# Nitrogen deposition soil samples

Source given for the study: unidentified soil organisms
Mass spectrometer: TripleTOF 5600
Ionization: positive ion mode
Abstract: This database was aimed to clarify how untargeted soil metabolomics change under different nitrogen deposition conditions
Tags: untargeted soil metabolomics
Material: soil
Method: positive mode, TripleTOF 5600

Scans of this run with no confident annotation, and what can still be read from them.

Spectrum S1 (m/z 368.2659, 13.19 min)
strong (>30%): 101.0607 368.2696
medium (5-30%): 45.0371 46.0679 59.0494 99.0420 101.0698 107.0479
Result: Small ions: 101.0698 C4H9N2O+, 59.0494 C3H7O+.

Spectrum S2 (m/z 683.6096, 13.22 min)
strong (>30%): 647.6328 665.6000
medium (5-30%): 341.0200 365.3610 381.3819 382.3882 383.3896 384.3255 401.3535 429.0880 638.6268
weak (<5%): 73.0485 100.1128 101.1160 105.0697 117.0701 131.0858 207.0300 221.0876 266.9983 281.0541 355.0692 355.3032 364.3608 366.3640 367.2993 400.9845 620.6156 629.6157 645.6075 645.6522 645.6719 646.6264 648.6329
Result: Best ion formula, uncertain: C44H79N2O3+. Another ion of the same compound would help confirm this. (p = 0.60).
Peaks:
  m/z 364.3608 C24H46NO+
  m/z 381.3819 C24H49N2O+
  m/z 383.3896 C25H51O2+
  m/z 384.3255 C26H42NO+
  m/z 401.3535 C26H45N2O+
  m/z 665.6000 C44H77N2O2+

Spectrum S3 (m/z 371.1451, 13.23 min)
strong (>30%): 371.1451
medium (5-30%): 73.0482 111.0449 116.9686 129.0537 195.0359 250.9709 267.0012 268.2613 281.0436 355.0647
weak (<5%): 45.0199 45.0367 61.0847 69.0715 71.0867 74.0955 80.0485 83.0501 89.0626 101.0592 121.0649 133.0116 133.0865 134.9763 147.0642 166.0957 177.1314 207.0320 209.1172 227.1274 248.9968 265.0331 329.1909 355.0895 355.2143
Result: Reads as siloxane background ion. (p = 0.95)
